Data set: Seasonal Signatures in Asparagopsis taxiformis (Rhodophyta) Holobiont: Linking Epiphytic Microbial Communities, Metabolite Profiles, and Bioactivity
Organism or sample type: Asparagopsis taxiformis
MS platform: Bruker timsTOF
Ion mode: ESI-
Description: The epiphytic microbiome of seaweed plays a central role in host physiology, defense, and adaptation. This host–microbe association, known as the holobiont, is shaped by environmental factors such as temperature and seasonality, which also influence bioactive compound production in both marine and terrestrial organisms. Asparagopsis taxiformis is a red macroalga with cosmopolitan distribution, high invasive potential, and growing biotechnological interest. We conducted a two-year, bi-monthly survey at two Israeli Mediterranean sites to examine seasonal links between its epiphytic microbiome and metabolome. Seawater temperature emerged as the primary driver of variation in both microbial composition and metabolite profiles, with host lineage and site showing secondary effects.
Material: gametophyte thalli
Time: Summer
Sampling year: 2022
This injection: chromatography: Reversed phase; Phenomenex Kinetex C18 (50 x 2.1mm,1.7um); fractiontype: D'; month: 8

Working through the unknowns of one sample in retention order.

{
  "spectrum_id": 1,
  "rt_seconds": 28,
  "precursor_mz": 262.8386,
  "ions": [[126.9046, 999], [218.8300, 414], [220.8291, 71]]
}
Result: Reads as inorganic or metal-containing ion.

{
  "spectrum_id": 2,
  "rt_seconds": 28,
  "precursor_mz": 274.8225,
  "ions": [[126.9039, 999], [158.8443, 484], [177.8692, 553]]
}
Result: Reads as inorganic or metal-containing ion. A better scan would help confirm this.

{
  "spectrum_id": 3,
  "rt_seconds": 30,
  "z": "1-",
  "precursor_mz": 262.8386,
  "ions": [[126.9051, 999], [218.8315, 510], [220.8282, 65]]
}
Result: Reads as inorganic or metal-containing ion.

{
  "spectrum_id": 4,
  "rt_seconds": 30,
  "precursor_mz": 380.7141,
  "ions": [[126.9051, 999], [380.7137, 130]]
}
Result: Reads as inorganic or metal-containing ion. A better scan would help confirm this.

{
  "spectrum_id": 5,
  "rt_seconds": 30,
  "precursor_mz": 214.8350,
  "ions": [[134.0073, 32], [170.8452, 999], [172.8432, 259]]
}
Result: [M-H]- of C2H2Br2O2; a weak lead is Dibromoacetic acid, O=C(O)C(Br)Br or something close to it.
Ranked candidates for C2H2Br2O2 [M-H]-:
Dibromoacetic acid, O=C(O)C(Br)Br (0.29)
not listed (0.71)
Peak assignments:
170.8452 CHBr2- (loss of CO2)

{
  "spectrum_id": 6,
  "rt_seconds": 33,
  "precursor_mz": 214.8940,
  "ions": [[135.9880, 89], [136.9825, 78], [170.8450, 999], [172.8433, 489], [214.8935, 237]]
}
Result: Reads as inorganic or metal-containing ion.

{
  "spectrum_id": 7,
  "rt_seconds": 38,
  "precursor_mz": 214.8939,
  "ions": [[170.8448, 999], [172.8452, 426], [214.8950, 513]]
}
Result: Reads as inorganic or metal-containing ion. A better scan would help confirm this.

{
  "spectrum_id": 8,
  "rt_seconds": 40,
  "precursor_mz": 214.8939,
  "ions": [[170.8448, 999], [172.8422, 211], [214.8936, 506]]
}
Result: Reads as inorganic or metal-containing ion. A better scan would help confirm this.
